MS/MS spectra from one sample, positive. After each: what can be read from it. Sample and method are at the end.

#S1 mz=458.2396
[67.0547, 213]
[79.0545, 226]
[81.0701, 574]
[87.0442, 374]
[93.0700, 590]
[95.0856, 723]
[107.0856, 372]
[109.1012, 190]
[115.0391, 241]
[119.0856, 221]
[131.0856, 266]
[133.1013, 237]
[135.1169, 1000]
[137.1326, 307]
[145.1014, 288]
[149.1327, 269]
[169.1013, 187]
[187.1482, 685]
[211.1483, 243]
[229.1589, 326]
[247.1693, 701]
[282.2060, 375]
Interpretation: Ion formula probably C22H36NO9+. It comes off at 241 s.
Peak assignments: 67.0547 C5H7+; 79.0545 C6H7+; 81.0701 C6H9+; 87.0442 C4H7O2+; 93.0700 C7H9+; 95.0856 C7H11+; 107.0856 C8H11+; 109.1012 C8H13+; 115.0391 C5H7O3+; 119.0856 C9H11+; 131.0856 C10H11+; 133.1013 C10H13+; 135.1169 C10H15+; 137.1326 C10H17+; 145.1014 C11H13+; 149.1327 C11H17+; 169.1013 C13H13+; 187.1482 C14H19+; 211.1483 C16H19+; 229.1589 C16H21O+; 247.1693 C16H23O2+; 282.2060 C16H28NO3+

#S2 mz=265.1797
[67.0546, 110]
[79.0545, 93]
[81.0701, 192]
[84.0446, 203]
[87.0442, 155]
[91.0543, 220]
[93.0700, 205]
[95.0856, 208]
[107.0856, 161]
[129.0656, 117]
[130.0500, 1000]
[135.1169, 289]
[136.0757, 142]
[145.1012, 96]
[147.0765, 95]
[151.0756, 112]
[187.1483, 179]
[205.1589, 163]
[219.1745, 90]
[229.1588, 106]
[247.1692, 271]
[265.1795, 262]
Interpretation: Ion formula probably C16H25O3+. It comes off at 242 s.
Peak assignments: 67.0546 C5H7+; 79.0545 C6H7+; 81.0701 C6H9+; 87.0442 C4H7O2+; 91.0543 C7H7+; 93.0700 C7H9+; 95.0856 C7H11+; 107.0856 C8H11+; 135.1169 C10H15+; 145.1012 C11H13+; 151.0756 C9H11O2+; 187.1483 C14H19+; 205.1589 C14H21O+; 219.1745 C15H23O+; 229.1588 C16H21O+; 247.1692 C16H23O2+; 265.1795 C16H25O3+ precursor

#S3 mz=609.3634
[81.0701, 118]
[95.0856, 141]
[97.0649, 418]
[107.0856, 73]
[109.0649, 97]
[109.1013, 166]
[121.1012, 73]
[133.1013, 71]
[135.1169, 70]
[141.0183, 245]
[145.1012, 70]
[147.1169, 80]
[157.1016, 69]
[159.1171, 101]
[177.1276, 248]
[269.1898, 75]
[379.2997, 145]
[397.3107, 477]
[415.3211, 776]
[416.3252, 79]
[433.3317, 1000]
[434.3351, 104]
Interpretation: Likely formula C33H52O10 ([M+H]+, ion C33H53O10+). Likely class: Steroids and steroid derivatives. It comes off at 242 s.
Peak assignments: 81.0701 C6H9+; 95.0856 C7H11+; 97.0649 C6H9O+; 107.0856 C8H11+; 109.0649 C7H9O+; 109.1013 C8H13+; 121.1012 C9H13+; 133.1013 C10H13+; 135.1169 C10H15+; 141.0183 C6H5O4+; 145.1012 C11H13+; 147.1169 C11H15+; 157.1016 C12H13+; 159.1171 C12H15+; 177.1276 C12H17O+; 269.1898 C19H25O+; 379.2997 C27H39O+; 397.3107 C27H41O2+; 415.3211 C27H43O3+; 433.3317 C27H45O4+

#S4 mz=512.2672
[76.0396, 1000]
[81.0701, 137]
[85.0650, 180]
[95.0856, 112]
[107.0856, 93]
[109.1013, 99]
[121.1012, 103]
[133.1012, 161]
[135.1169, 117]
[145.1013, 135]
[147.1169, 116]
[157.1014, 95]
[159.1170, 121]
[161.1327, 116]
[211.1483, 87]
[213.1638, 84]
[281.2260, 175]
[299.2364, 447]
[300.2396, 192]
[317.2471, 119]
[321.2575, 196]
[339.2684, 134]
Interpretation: Ion formula probably C26H42NO7S+. This ion alone may not settle the call. It comes off at 243 s.
Peak assignments: 76.0396 C2H6NO2+; 81.0701 C6H9+; 85.0650 C5H9O+; 95.0856 C7H11+; 107.0856 C8H11+; 109.1013 C8H13+; 121.1012 C9H13+; 133.1012 C10H13+; 135.1169 C10H15+; 145.1013 C11H13+; 147.1169 C11H15+; 157.1014 C12H13+; 159.1170 C12H15+; 161.1327 C12H17+; 211.1483 C16H19+; 213.1638 C16H21+; 281.2260 C21H29+; 299.2364 C21H31O+; 317.2471 C21H33O2+; 321.2575 C24H33+; 339.2684 C24H35O+

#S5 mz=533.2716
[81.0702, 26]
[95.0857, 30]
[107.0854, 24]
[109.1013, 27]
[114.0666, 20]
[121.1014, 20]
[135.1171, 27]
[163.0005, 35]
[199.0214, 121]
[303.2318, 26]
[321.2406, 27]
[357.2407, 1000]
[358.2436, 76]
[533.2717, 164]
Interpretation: Likely formula C27H42O9 ([M+Na]+, ion C27H42NaO9+). Likely class: Steroids and steroid derivatives. It comes off at 243 s.
Peak assignments: 199.0214 C6H8NaO6+; 357.2407 C21H34NaO3+; 533.2717 C27H42NaO9+ precursor
Ranked candidates for C27H42O9 [M+Na]+: 8% 17alpha-hydroxypregnanolone glucuronide, CC(=O)C1(O)CCC2C3CCC4CC(OC5OC(C(=O)O)C(O)C(O)C5O)CCC4(C)C3CCC21C; 6% CC12CCC(O)CC1CCC1C2CCC2(C)C(C(=O)COC3OC(C(=O)O)C(O)C(O)C3O)CCC12; 86% none of these

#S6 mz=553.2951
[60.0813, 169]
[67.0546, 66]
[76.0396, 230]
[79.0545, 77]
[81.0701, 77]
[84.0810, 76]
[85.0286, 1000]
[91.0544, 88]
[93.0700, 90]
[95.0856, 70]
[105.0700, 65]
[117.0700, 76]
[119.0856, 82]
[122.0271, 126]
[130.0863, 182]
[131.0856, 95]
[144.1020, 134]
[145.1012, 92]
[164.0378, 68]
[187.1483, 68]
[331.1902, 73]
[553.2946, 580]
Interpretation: Fragments with one fitting formula: 145.1012 C11H13+, 144.1020 C7H14NO2+, 131.0856 C10H11+, 130.0863 C6H12NO2+, 119.0856 C9H11+, 117.0700 C9H9+, 105.0700 C8H9+, 95.0856 C7H11+, 93.0700 C7H9+, 91.0544 C7H7+, 85.0286 C4H5O2+, 84.0810 C5H10N+, 81.0701 C6H9+, 79.0545 C6H7+, 76.0396 C2H6NO2+, 67.0546 C5H7+, 60.0813 C3H10N+. Tentative formulas, best first: C28H45N2O7S+ 0.41. It comes off at 247 s.

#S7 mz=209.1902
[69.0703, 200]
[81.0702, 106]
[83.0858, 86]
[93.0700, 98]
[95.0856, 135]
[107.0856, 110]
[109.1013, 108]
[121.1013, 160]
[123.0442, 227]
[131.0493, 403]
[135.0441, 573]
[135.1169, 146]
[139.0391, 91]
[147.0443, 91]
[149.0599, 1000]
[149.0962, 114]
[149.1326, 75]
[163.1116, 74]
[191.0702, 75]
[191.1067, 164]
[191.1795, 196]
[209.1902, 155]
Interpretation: The ion is C14H25O+. Much of the strong signal is not assigned to this ion. It comes off at 248 s.

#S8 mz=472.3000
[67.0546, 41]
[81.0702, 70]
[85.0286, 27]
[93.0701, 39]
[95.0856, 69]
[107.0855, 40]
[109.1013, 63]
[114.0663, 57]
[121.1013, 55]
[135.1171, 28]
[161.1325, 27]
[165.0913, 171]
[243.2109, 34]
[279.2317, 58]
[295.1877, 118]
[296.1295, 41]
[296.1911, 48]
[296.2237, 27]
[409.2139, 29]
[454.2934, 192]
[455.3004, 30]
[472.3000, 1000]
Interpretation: Fragments with one fitting formula: 161.1325 C12H17+, 135.1171 C10H15+, 121.1013 C9H13+, 114.0663 C4H8N3O+, 109.1013 C8H13+, 107.0855 C8H11+, 95.0856 C7H11+, 93.0701 C7H9+, 85.0286 C4H5O2+, 81.0702 C6H9+, 67.0546 C5H7+. It comes off at 248 s.

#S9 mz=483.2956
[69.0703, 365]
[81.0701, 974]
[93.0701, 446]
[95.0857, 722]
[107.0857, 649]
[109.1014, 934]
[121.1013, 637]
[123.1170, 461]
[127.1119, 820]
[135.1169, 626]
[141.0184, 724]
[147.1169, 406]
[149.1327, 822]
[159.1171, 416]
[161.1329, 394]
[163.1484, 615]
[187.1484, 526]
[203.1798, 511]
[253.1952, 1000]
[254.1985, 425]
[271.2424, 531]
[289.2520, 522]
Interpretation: Tentative formulas, best first: C26H43O8+ 0.82. Assuming C26H43O8+: assigned ions: 289.2520 C20H33O+, 271.2424 C20H31+, 253.1952 C19H25+, 203.1798 C15H23+, 187.1484 C14H19+, 163.1484 C12H19+, 161.1329 C12H17+, 159.1171 C12H15+, 149.1327 C11H17+, 147.1169 C11H15+, 141.0184 C6H5O4+, 135.1169 C10H15+, 127.1119 C8H15O+, 123.1170 C9H15+, 121.1013 C9H13+, 109.1014 C8H13+, 107.0857 C8H11+, 95.0857 C7H11+, 93.0701 C7H9+, 81.0701 C6H9+, 69.0703 C5H9+. It comes off at 248 s.

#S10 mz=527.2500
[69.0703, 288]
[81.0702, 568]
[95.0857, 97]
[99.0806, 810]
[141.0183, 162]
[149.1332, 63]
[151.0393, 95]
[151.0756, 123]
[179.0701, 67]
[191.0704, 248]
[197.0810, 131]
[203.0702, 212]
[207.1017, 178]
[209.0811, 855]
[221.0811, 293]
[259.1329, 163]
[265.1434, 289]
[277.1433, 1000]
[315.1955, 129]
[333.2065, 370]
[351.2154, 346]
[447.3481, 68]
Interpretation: Likely formula C26H38O11 ([M+H]+, ion C26H39O11+). It comes off at 249 s.
Peak assignments: 69.0703 C5H9+; 81.0702 C6H9+; 95.0857 C7H11+; 99.0806 C6H11O+; 141.0183 C6H5O4+; 149.1332 C11H17+; 151.0393 C8H7O3+; 151.0756 C9H11O2+; 179.0701 C10H11O3+; 191.0704 C11H11O3+; 197.0810 C10H13O4+; 203.0702 C12H11O3+; 207.1017 C12H15O3+; 209.0811 C11H13O4+; 221.0811 C12H13O4+; 259.1329 C16H19O3+; 265.1434 C15H21O4+; 277.1433 C16H21O4+; 315.1955 C20H27O3+; 333.2065 C20H29O4+; 351.2154 C20H31O5+

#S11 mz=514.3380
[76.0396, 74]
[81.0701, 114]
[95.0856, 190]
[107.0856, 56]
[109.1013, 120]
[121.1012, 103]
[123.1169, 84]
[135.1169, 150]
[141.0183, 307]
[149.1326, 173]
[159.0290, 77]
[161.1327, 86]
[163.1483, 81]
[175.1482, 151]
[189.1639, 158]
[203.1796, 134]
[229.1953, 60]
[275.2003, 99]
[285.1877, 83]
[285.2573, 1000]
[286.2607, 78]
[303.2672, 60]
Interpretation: [M+NH4]+ of C27H44O8; a weak lead is Pregnanediol glucuronide, CC(O)C1CCC2C3CCC4CC(OC5OC(C(=O)O)C(O)C(O)C5O)CCC4(C)C3CCC12C or something close to it. Likely class: Steroids and steroid derivatives. It comes off at 249 s.
Peak assignments: 81.0701 C6H9+; 95.0856 C7H11+; 107.0856 C8H11+; 109.1013 C8H13+; 121.1012 C9H13+; 123.1169 C9H15+; 135.1169 C10H15+; 141.0183 C6H5O4+; 149.1326 C11H17+; 159.0290 C6H7O5+; 161.1327 C12H17+; 163.1483 C12H19+; 175.1482 C13H19+; 189.1639 C14H21+; 203.1796 C15H23+; 229.1953 C17H25+; 275.2003 C18H27O2+; 285.2573 C21H33+
Ranked candidates for C27H44O8 [M+NH4]+: 57% Pregnanediol glucuronide, CC(O)C1CCC2C3CCC4CC(OC5OC(C(=O)O)C(O)C(O)C5O)CCC4(C)C3CCC12C; 4% CC(O)C1CCC2C3CCC4CC(OC5C(O)OC(C(=O)O)C(O)C5O)CCC4(C)C3CCC12C; 3% CC1CC2CC(OC3OC(C(=O)O)C(O)C(O)C3O)CCC2(C)C2CCC3(C)C(CCC3(C)O)C12; 3% CC(OC1OC(C(=O)O)C(O)C(O)C1O)C1CCC2C3CCC4CC(O)CCC4(C)C3CCC12C (in silico); 33% none of these

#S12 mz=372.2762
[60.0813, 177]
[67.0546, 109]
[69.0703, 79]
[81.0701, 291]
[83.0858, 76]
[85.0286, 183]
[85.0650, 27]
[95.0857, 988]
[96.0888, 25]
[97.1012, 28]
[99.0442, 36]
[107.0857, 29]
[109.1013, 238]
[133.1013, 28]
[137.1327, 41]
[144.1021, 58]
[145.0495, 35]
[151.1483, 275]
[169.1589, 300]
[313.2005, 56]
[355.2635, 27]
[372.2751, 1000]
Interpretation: Ion formula probably C20H38NO5+. It comes off at 250 s.
Peak assignments: 60.0813 C3H10N+; 67.0546 C5H7+; 69.0703 C5H9+; 81.0701 C6H9+; 83.0858 C6H11+; 85.0286 C4H5O2+; 95.0857 C7H11+; 109.1013 C8H13+; 137.1327 C10H17+; 144.1021 C7H14NO2+; 151.1483 C11H19+; 169.1589 C11H21O+; 313.2005 C17H29O5+; 372.2751 C20H38NO5+ precursor

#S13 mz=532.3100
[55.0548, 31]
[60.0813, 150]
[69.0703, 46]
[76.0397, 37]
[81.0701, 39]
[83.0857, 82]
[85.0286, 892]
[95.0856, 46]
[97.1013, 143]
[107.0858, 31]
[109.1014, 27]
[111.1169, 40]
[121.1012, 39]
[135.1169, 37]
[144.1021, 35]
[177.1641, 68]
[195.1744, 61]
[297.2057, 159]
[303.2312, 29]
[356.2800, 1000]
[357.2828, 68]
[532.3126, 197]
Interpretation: Ion formula probably C26H46NO10+. It comes off at 250 s.
Peak assignments: 60.0813 C3H10N+; 69.0703 C5H9+; 83.0857 C6H11+; 85.0286 C4H5O2+; 95.0856 C7H11+; 97.1013 C7H13+; 177.1641 C13H21+; 195.1744 C13H23O+; 297.2057 C17H29O4+; 356.2800 C20H38NO4+; 532.3126 C26H46NO10+ precursor

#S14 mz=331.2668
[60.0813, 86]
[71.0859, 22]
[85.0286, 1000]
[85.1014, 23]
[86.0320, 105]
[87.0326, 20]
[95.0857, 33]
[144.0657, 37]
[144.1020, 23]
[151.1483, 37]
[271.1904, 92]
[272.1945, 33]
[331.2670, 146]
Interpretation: The ion is C18H36NO4+. Likely class: Fatty Acyls. The selected precursor is its M+1 isotope peak. It comes off at 251 s.

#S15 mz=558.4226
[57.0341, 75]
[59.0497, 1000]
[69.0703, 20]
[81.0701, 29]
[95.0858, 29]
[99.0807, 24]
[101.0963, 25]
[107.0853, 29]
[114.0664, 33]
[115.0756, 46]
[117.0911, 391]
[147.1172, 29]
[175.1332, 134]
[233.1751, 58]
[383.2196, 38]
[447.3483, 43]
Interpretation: [M+NH4]+ of C27H56O10, probably PPG (9), CC(O)COC(C)COC(C)COC(C)COC(C)COC(C)COC(C)COC(C)COC(C)CO. Likely class: Organooxygen compounds. It comes off at 251 s.
Peak assignments: 57.0341 C3H5O+; 59.0497 C3H7O+; 115.0756 C6H11O2+; 117.0911 C6H13O2+; 175.1332 C9H19O3+; 233.1751 C12H25O4+
Ranked candidates for C27H56O10 [M+NH4]+: 88% PPG (9), CC(O)COC(C)COC(C)COC(C)COC(C)COC(C)COC(C)COC(C)COC(C)CO; 12% none of these

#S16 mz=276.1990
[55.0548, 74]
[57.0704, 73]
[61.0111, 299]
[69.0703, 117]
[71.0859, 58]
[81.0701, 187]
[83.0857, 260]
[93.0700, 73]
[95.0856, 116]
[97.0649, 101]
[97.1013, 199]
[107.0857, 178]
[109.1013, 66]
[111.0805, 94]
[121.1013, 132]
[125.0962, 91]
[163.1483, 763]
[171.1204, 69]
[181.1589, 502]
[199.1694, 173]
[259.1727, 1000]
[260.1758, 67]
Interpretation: Precursor loses NH3 to 259.1727. Tentative formulas, best first: C14H30NO2S+ 0.85. If right, neutral C14H29NO2S, [M+H]+. Assuming C14H30NO2S+: main product ions: 259.1727 C14H27O2S+, 199.1694 C12H23O2+, 181.1589 C12H21O+, 171.1204 C10H19S+, 163.1483 C12H19+, 125.0962 C8H13O+, 121.1013 C9H13+, 111.0805 C7H11O+, 109.1013 C8H13+, 107.0857 C8H11+, 97.1013 C7H13+, 97.0649 C6H9O+, 95.0856 C7H11+, 93.0700 C7H9+, 83.0857 C6H11+, 81.0701 C6H9+, 71.0859 C5H11+, 69.0703 C5H9+, 61.0111 C2H5S+, 57.0704 C4H9+, 55.0548 C4H7+. It comes off at 252 s.

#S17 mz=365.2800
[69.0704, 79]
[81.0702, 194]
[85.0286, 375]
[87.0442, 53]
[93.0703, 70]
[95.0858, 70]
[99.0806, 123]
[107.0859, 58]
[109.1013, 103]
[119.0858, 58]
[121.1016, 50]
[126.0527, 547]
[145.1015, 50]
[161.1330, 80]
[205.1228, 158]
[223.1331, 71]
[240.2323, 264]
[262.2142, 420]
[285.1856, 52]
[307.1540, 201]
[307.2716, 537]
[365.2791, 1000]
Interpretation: Likely Lauramidopropyl betaine, CCCCCCCCCCCC(=O)NCCC[N+](C)(C)CC(=O)[O-] or a close isomer (C19H38N2O3, [M+Na]+). It comes off at 255 s.
Peak assignments: 69.0704 C5H9+; 81.0702 C6H9+; 85.0286 C4H5O2+; 87.0442 C4H7O2+; 93.0703 C7H9+; 95.0858 C7H11+; 99.0806 C6H11O+; 107.0859 C8H11+; 109.1013 C8H13+; 119.0858 C9H11+; 121.1016 C9H13+; 126.0527 C4H9NNaO2+; 145.1015 C11H13+; 161.1330 C12H17+; 240.2323 C15H30NO+; 262.2142 C15H29NNaO+; 307.2716 C17H36N2NaO+; 365.2791 C19H38N2NaO3+ precursor
Ranked candidates for C19H38N2O3 [M+Na]+: 86% Lauramidopropyl betaine, CCCCCCCCCCCC(=O)NCCC[N+](C)(C)CC(=O)[O-]; 14% none of these

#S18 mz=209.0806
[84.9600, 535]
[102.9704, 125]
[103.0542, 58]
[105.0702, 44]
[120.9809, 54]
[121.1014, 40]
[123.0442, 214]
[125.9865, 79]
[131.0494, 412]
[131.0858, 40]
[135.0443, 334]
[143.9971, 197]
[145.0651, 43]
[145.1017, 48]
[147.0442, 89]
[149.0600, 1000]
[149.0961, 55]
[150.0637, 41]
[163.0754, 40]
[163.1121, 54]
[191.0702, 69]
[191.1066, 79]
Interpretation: Ion formula probably C11H13O4+. Possibly formed in the source. It comes off at 256 s.
Peak assignments: 103.0542 C8H7+; 105.0702 C8H9+; 121.1014 C9H13+; 123.0442 C7H7O2+; 131.0494 C9H7O+; 135.0443 C8H7O2+; 145.0651 C10H9O+; 147.0442 C9H7O2+; 149.0600 C9H9O2+; 163.0754 C10H11O2+; 191.0702 C11H11O3+

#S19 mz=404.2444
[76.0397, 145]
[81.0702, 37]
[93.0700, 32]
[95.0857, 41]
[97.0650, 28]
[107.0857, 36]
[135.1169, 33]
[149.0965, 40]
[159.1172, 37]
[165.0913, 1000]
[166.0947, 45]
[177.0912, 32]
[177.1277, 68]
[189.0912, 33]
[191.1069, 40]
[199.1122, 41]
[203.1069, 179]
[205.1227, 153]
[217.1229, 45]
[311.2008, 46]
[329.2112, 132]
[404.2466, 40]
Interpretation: Likely formula C23H33NO5 ([M+H]+, ion C23H34NO5+). It comes off at 257 s.
Peak assignments: 76.0397 C2H6NO2+; 95.0857 C7H11+; 149.0965 C10H13O+; 165.0913 C10H13O2+; 177.1277 C12H17O+; 191.1069 C12H15O2+; 199.1122 C14H15O+; 203.1069 C13H15O2+; 205.1227 C13H17O2+; 217.1229 C14H17O2+; 311.2008 C21H27O2+; 329.2112 C21H29O3+; 404.2466 C23H34NO5+ precursor
Ranked candidates for C23H33NO5 [M+H]+: 13% CC(=CCCC1(C)CCc2c(C)c(O)c(C)c(C)c2O1)CCC(=O)NCC(=O)O (in silico); 87% none of these

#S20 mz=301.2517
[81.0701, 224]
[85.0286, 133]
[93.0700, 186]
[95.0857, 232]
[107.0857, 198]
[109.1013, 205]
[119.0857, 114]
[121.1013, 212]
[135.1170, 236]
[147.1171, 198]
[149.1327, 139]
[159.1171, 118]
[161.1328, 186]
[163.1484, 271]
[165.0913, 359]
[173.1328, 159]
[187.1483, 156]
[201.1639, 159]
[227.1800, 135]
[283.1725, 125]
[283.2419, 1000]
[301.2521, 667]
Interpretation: Ion formula probably C21H33O+. It comes off at 258 s.
Peak assignments: 81.0701 C6H9+; 93.0700 C7H9+; 95.0857 C7H11+; 107.0857 C8H11+; 109.1013 C8H13+; 119.0857 C9H11+; 121.1013 C9H13+; 135.1170 C10H15+; 147.1171 C11H15+; 149.1327 C11H17+; 159.1171 C12H15+; 161.1328 C12H17+; 163.1484 C12H19+; 173.1328 C13H17+; 187.1483 C14H19+; 201.1639 C15H21+; 227.1800 C17H23+; 283.2419 C21H31+; 301.2521 C21H33O+ precursor

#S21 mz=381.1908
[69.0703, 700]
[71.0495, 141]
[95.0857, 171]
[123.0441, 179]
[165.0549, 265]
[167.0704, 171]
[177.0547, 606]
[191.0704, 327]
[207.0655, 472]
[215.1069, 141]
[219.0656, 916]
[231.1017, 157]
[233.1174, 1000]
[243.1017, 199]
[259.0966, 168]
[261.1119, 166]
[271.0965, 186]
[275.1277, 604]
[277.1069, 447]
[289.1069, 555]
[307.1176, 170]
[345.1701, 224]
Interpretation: Likely formula C20H28O7 ([M+H]+, ion C20H29O7+). It comes off at 258 s.
Peak assignments: 69.0703 C5H9+; 71.0495 C4H7O+; 95.0857 C7H11+; 123.0441 C7H7O2+; 165.0549 C9H9O3+; 167.0704 C9H11O3+; 177.0547 C10H9O3+; 191.0704 C11H11O3+; 207.0655 C11H11O4+; 215.1069 C14H15O2+; 219.0656 C12H11O4+; 231.1017 C14H15O3+; 233.1174 C14H17O3+; 261.1119 C15H17O4+; 275.1277 C16H19O4+; 277.1069 C15H17O5+; 307.1176 C16H19O6+; 345.1701 C20H25O5+
Ranked candidates for C20H28O7 [M+H]+: 41% CC(C)=CCC1(O)C(=O)C(C(=O)C(C)C)=C(O)C1(O)C(=O)C=CC(C)(C)O; 3% CC(C)=CC1C(=O)C2(O)C(O)=C(C(=O)C(C)C)C(=O)C2(O)CC1C(C)(C)O; 56% none of these

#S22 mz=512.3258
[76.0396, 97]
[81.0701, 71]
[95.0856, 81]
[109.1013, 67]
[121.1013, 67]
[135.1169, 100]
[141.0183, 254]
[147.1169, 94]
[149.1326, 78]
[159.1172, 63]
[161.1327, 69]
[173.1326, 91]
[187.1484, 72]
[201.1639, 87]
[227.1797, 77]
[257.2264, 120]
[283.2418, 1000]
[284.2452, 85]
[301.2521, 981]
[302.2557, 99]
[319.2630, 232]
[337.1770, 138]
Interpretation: Fragments with one fitting formula: 173.1326 C13H17+, 161.1327 C12H17+, 159.1172 C12H15+, 149.1326 C11H17+, 147.1169 C11H15+, 135.1169 C10H15+, 121.1013 C9H13+, 109.1013 C8H13+, 95.0856 C7H11+, 81.0701 C6H9+, 76.0396 C2H6NO2+. It comes off at 258 s.

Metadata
Organism or sample type: Homo sapiens
Acquired on: Q Exactive
Clinical group: healthy
Material: urine
Extract: methanol
Method: C18 positive ESI, Q Exactive
Data set: Amerindians UrbanizationGradient
MassIVE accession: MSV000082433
